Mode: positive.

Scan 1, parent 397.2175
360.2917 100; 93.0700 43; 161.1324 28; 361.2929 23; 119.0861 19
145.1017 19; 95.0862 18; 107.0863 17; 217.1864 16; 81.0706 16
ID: Fragments with one fitting formula: 145.1017 C11H13+, 119.0861 C9H11+, 107.0863 C8H11+, 95.0862 C7H11+, 93.0700 C7H9+, 81.0706 C6H9+.

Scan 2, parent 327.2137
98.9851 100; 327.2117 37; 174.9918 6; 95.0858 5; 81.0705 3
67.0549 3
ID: Tentative formulas, best first: C16H32NaO5+, score 0.17.

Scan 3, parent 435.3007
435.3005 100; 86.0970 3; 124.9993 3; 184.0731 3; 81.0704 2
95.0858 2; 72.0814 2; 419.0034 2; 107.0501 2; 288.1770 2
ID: Fragments with one fitting formula: 107.0501 C7H7O+, 95.0858 C7H11+, 86.0970 C5H12N+, 81.0704 C6H9+, 72.0814 C4H10N+.

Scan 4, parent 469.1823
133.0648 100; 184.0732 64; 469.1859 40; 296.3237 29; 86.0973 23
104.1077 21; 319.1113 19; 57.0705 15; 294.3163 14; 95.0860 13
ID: Fragments with one fitting formula: 104.1077 C5H14NO+, 95.0860 C7H11+, 86.0973 C5H12N+, 57.0705 C4H9+. Commonly read as 104.1077 (choline), though other structures fit.

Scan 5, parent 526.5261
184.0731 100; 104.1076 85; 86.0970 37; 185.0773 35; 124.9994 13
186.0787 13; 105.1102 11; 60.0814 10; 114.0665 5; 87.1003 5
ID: Fragments with one fitting formula: 114.0665 C4H8N3O+, 104.1076 C5H14NO+, 86.0970 C5H12N+, 60.0814 C3H10N+. Commonly read as 104.1076 (choline), though other structures fit.

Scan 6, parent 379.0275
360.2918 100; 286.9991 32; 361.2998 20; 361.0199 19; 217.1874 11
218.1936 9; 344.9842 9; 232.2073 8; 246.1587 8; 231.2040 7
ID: Neutral losses: H2O to 361.0199.

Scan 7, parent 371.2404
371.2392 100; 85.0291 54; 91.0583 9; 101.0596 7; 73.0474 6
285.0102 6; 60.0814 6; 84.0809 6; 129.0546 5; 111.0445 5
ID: Fragments with one fitting formula: 111.0445 C6H7O2+, 85.0291 C4H5O2+, 84.0809 C5H10N+, 60.0814 C3H10N+. Commonly read as 85.0291 (the acylcarnitine marker), though other structures fit.

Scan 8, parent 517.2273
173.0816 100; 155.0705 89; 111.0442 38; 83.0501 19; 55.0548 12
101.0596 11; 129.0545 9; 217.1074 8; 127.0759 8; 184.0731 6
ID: Ion C24H37O12+, likely [M+H]+ of C24H36O12; structure open. Confidence 0.79.
Peak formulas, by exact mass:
- 55.0548 = C4H7+
- 83.0501 = C5H7O+
- 101.0596 = C5H9O2+
- 111.0442 = C6H7O2+
- 127.0759 = C7H11O2+
- 129.0545 = C6H9O3+
- 155.0705 = C8H11O3+
- 173.0816 = C8H13O4+
- 217.1074 = C10H17O5+
Possible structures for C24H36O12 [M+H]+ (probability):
- O=C1CCCCC(=O)OCCOC(=O)CCCCC(=O)OCCOC(=O)CCCCC(=O)OCCO1 (in silico) (0.20)
- something else (0.80)

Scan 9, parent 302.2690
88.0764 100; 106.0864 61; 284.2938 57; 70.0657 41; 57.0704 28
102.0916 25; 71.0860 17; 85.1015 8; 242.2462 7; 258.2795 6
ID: Ion C17H36NO3+, likely [M+H]+ of C17H35NO3; structure open. Confidence 0.75.
Peak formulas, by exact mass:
- 57.0704 = C4H9+
- 70.0657 = C4H8N+
- 71.0860 = C5H11+
- 85.1015 = C6H13+
- 88.0764 = C4H10NO+
- 102.0916 = C5H12NO+
- 106.0864 = C4H12NO2+
- 258.2795 = C16H36NO+ (loss of CO2)

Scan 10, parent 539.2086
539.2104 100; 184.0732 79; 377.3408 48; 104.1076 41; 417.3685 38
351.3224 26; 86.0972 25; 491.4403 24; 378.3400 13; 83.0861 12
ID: Fragments with one fitting formula: 104.1076 C5H14NO+, 86.0972 C5H12N+, 83.0861 C6H11+. Commonly read as 104.1076 (choline), though other structures fit.

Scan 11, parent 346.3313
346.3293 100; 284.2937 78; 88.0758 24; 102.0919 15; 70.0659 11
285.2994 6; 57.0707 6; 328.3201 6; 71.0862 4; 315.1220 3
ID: Fragments with one fitting formula: 102.0919 C5H12NO+, 88.0758 C4H10NO+, 70.0659 C4H8N+, 57.0707 C4H9+.

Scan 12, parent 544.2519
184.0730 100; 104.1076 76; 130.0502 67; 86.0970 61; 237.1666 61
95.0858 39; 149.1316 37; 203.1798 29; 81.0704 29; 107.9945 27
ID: Fragments with one fitting formula: 130.0502 C5H8NO3+, 104.1076 C5H14NO+, 95.0858 C7H11+, 86.0970 C5H12N+, 81.0704 C6H9+. Commonly read as 104.1076 (choline), though other structures fit.

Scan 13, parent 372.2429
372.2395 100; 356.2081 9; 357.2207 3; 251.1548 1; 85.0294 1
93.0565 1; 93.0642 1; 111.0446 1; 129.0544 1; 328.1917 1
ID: Fragments with one fitting formula: 111.0446 C6H7O2+.

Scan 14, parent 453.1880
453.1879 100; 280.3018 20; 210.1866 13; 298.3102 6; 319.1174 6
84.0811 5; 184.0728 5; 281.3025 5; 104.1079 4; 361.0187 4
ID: Fragments with one fitting formula: 104.1079 C5H14NO+, 84.0811 C5H10N+. Commonly read as 104.1079 (choline), 84.0811 (lysine or pipecolate immonium), though other structures fit.

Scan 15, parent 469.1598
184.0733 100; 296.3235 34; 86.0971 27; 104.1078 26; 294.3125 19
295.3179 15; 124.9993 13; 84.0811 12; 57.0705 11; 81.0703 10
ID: Fragments with one fitting formula: 104.1078 C5H14NO+, 86.0971 C5H12N+, 84.0811 C5H10N+, 81.0703 C6H9+, 57.0705 C4H9+. Commonly read as 104.1078 (choline), though other structures fit.

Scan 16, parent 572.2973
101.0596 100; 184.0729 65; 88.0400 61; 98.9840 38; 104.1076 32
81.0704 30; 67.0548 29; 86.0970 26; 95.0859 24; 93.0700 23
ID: Tentatively the lipid LPS 22:5 (C28H46NO9P, [M+H]+). Confidence 0.69.
Peak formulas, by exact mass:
- 67.0548 = C5H7+
- 81.0704 = C6H9+
- 86.0970 = C5H12N+
- 88.0400 = C3H6NO2+
- 93.0700 = C7H9+
- 95.0859 = C7H11+
- 98.9840 = H4O4P+
- 101.0596 = C5H9O2+
- 104.1076 = C5H14NO+
- 184.0729 = C9H12O4+•

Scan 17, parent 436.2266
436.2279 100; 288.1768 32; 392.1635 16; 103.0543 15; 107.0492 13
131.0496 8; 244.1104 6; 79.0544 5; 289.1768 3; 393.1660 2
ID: Ion formula probably C30H30NO2+. Confidence 0.57.
Peak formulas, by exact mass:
- 79.0544 = C6H7+
- 103.0543 = C8H7+
- 107.0492 = C7H7O+
- 131.0496 = C9H7O+
- 288.1768 = C21H22N+
- 436.2279 = precursor

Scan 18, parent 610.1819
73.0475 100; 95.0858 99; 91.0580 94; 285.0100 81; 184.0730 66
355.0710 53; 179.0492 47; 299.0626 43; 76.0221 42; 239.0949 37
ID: Likely siloxane background ion. This scan alone may not settle the call. Confidence 0.91.

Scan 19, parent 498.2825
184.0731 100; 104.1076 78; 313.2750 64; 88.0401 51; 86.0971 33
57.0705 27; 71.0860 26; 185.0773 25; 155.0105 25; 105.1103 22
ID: Tentatively the lipid LPS 16:0 (C22H44NO9P, [M+H]+). This scan alone may not settle the call. Confidence 0.51.
Peak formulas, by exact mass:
- 57.0705 = C4H9+
- 71.0860 = C5H11+
- 86.0971 = C5H12N+
- 88.0401 = C3H6NO2+
- 104.1076 = C5H14NO+
- 155.0105 = C3H8O5P+
- 184.0731 = C5H15NO4P+
- 313.2750 = C19H37O3+

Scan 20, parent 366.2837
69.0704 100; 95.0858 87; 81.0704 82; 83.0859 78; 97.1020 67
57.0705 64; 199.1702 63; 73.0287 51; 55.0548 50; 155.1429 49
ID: Ion formula probably C18H40NO6+. This scan alone may not settle the call. Confidence 0.76.
Peak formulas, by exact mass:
- 55.0548 = C4H7+
- 57.0705 = C4H9+
- 69.0704 = C5H9+
- 73.0287 = C3H5O2+
- 81.0704 = C6H9+
- 83.0859 = C6H11+
- 95.0858 = C7H11+
- 97.1020 = C7H13+
- 155.1429 = C10H19O+
- 199.1702 = C12H23O2+

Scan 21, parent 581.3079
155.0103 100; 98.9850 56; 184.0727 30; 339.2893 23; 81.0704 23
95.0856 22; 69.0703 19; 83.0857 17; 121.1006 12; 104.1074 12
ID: Fragments with one fitting formula: 104.1074 C5H14NO+, 95.0856 C7H11+, 83.0857 C6H11+, 81.0704 C6H9+, 69.0703 C5H9+.

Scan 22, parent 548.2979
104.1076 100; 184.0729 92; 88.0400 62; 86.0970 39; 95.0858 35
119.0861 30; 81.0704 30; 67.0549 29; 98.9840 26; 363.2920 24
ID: Tentatively the lipid LPS 20:3 (C26H46NO9P, [M+H]+). Confidence 0.52.
Peak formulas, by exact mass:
- 67.0549 = C5H7+
- 81.0704 = C6H9+
- 86.0970 = C5H12N+
- 88.0400 = C3H6NO2+
- 95.0858 = C7H11+
- 98.9840 = H4O4P+
- 104.1076 = C5H14NO+
- 119.0861 = C9H11+
- 184.0729 = C9H12O4+•
- 363.2920 = C23H39O3+

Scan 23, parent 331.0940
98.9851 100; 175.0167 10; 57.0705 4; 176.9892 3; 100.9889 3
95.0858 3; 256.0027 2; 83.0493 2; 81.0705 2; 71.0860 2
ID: Ion C16H20KO5+, likely [M+K]+ of C16H20O5; structure open. Another ion of the same compound would help confirm this. Confidence 0.88.
Peak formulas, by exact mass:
- 98.9851 = C2H4KO2+
- 175.0167 = C8H8KO2+

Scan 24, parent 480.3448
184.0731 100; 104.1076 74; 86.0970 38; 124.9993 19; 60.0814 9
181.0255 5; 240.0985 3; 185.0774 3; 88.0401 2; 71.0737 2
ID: Composition C24H51NO6P+; not identified further. Likely class: Glycerophospholipids. Confidence 1.00.
Peak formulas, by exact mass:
- 60.0814 = C3H10N+
- 86.0970 = C5H12N+
- 104.1076 = C5H14NO+
- 124.9993 = C2H6O4P+

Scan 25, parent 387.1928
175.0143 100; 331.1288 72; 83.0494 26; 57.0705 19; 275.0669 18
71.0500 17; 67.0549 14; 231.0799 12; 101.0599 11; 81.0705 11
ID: Ion formula probably C21H27N2O5+. Confidence 0.75.
Peak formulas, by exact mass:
- 57.0705 = C4H9+
- 67.0549 = C5H7+
- 71.0500 = C4H7O+
- 81.0705 = C6H9+
- 83.0494 = C5H7O+
- 101.0599 = C5H9O2+
- 275.0669 = C13H11N2O5+

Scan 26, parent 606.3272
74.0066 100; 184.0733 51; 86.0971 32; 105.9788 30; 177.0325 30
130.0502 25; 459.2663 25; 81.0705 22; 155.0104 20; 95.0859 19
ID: Fragments with one fitting formula: 130.0502 C5H8NO3+, 95.0859 C7H11+, 86.0971 C5H12N+, 81.0705 C6H9+.

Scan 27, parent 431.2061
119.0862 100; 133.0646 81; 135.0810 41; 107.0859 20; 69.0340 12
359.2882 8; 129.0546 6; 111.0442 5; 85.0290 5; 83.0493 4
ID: Ion formula probably C24H31O7+. Confidence 0.58.
Peak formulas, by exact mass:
- 69.0340 = C4H5O+
- 83.0493 = C5H7O+
- 85.0290 = C4H5O2+
- 107.0859 = C8H11+
- 111.0442 = C6H7O2+
- 119.0862 = C9H11+
- 129.0546 = C6H9O3+
- 133.0646 = C9H9O+
- 135.0810 = C9H11O+

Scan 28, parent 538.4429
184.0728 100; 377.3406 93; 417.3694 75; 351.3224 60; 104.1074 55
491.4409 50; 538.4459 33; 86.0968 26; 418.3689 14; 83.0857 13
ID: Fragments with one fitting formula: 104.1074 C5H14NO+, 86.0968 C5H12N+, 83.0857 C6H11+. Commonly read as 104.1074 (choline), though other structures fit.

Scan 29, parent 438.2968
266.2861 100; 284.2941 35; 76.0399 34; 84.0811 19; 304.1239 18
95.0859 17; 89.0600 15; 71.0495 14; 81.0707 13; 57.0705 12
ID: Ion C21H45NO6P+, likely [M+H]+ of C21H44NO6P; structure open. Likely class: Glycerophospholipids. Confidence 0.84.
Peak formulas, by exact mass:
- 57.0705 = C4H9+
- 71.0495 = C4H7O+
- 76.0399 = C2H6NO2+
- 81.0707 = C6H9+
- 84.0811 = C5H10N+
- 95.0859 = C7H11+
- 266.2861 = C18H36N+

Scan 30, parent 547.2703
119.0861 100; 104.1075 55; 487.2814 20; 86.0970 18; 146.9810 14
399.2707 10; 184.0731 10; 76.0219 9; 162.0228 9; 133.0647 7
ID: Fragments with one fitting formula: 119.0861 C9H11+, 104.1075 C5H14NO+, 86.0970 C5H12N+. Commonly read as 104.1075 (choline), though other structures fit.

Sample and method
Organism listed for the study: Rattus norvegicus
Instrument: Thermo Q Exactive HF-X Orbitrap
Method: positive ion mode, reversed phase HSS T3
Sample metadata: chromatography: Reversed phase; ACQUITY UPLC HSS T3 (100 x 2.1mm,1.8um); material: Rat H9C2 cell line
Data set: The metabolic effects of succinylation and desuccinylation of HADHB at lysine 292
